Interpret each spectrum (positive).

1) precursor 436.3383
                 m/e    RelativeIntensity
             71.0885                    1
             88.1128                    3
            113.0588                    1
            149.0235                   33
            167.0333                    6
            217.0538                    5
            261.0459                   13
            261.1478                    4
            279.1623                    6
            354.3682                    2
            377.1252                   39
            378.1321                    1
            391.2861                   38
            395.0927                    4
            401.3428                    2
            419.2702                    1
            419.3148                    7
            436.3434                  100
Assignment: Precursor loses NH3 to 419.3148. Fragments with one fitting formula: 88.1128 C5H14N+. No confident formula. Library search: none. RT 9.8 min.

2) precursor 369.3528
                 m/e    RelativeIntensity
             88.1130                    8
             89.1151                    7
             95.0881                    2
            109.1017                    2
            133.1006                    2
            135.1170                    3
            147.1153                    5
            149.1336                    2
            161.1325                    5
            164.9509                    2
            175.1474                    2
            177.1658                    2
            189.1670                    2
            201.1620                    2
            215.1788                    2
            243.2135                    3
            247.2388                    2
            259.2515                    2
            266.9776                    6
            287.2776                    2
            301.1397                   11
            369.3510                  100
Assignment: The ion is C27H45+. RT 10.7 min.

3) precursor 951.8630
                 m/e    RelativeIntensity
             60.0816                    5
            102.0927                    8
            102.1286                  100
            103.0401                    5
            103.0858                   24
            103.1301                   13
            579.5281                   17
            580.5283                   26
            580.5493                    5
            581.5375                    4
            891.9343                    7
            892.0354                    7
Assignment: Fragments with one fitting formula: 103.0858 C4H11N2O+, 102.1286 C6H16N+, 60.0816 C3H10N+. No confident formula. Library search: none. RT 10.9 min.

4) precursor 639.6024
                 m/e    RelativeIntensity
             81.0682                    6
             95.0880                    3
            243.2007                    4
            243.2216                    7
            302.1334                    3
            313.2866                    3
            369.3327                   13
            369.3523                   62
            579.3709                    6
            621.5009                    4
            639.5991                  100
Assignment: Ranked ion formulas (unconfirmed): C44H79O2+ 0.15. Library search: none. RT 11.1 min.

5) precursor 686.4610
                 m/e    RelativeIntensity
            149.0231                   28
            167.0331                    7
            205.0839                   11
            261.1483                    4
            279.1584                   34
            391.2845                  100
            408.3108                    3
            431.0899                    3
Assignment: Ranked ion formulas (unconfirmed): C40H64NO8+ 0.17. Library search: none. RT 11.5 min.

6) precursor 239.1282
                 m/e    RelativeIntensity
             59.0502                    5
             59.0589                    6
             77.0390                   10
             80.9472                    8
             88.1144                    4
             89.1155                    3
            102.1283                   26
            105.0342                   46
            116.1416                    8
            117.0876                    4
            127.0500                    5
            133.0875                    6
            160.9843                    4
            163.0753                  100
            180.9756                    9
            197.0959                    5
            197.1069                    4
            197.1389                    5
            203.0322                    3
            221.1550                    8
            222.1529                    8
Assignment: Fragments with one fitting formula: 102.1283 C6H16N+, 77.0390 C6H5+, 59.0589 C2H7N2+. No confident formula. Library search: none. RT 11.5 min.

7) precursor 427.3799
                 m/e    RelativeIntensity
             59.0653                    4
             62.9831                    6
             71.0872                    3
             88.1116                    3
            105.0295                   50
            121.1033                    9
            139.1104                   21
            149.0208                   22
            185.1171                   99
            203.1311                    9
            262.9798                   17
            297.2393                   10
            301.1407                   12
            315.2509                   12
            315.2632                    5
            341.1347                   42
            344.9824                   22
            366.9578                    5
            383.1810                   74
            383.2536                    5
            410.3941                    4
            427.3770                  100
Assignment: The ion is C26H51O4+. A better scan would help confirm this. RT 11.8 min.

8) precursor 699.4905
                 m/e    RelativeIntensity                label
            579.5321                   15        C35H72NaO4+
            601.5147                   20        C37H70NaO4+
            699.4904                  100          precursor
Assignment: Ion C37H73NaO8P+, likely [M+Na]+ of C37H73O8P; structure open. A better scan would help confirm this. RT 12.2 min.

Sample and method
Source: Homo sapiens
Run details: run type: standard; method: reversed-phase LC-MS positive mode QTOF; material: lipid standards
Title: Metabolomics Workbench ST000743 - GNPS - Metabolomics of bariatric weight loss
Tags: Metabolomics Workbench, ST000743, MS analysis
